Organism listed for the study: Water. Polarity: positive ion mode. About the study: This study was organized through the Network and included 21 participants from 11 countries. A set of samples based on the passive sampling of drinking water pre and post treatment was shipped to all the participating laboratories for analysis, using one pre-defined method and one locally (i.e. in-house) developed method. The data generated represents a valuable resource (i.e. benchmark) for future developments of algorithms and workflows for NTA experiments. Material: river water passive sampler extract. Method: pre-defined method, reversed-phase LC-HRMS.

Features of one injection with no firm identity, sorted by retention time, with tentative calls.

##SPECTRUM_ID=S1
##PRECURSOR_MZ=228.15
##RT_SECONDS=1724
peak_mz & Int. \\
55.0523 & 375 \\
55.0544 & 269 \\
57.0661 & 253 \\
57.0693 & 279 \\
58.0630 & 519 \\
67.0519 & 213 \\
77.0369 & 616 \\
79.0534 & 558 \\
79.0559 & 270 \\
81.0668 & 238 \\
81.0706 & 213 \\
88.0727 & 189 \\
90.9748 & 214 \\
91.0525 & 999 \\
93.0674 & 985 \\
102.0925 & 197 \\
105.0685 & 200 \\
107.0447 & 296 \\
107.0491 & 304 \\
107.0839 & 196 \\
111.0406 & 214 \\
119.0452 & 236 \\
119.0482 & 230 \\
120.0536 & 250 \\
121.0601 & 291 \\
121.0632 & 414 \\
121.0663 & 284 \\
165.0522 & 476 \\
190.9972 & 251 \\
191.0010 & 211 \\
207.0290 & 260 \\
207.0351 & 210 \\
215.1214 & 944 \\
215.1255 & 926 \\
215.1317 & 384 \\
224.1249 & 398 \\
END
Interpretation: Low-mass fragments fit 55.0544 C4H7+.

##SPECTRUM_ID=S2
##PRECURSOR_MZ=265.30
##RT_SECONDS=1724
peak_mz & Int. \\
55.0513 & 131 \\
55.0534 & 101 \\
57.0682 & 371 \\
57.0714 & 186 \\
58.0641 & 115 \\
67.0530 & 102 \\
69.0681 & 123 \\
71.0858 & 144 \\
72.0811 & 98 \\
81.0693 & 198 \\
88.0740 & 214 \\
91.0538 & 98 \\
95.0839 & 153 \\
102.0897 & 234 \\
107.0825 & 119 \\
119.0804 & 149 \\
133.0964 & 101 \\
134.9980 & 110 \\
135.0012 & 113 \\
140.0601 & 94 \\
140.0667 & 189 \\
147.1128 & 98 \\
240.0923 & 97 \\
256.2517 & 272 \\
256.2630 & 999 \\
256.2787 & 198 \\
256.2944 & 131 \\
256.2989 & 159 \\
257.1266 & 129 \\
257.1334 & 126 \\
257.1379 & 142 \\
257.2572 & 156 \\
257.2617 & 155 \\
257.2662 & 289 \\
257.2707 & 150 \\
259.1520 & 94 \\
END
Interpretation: No annotation.

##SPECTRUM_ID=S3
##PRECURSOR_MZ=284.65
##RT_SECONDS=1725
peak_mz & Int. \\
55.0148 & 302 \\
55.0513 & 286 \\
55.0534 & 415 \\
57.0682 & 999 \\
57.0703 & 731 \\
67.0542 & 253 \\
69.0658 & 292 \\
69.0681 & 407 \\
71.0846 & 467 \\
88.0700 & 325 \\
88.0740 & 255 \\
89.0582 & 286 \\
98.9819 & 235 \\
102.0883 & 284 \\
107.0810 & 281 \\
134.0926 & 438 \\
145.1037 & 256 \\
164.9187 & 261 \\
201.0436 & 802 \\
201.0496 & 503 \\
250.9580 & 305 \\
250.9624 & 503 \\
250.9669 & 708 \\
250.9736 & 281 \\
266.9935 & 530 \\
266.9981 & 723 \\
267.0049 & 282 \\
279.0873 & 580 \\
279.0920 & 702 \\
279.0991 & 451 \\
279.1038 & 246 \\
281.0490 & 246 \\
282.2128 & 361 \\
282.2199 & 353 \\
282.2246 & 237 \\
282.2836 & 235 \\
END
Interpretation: Low-mass fragments fit 67.0542 C5H7+, 57.0703 C4H9+.
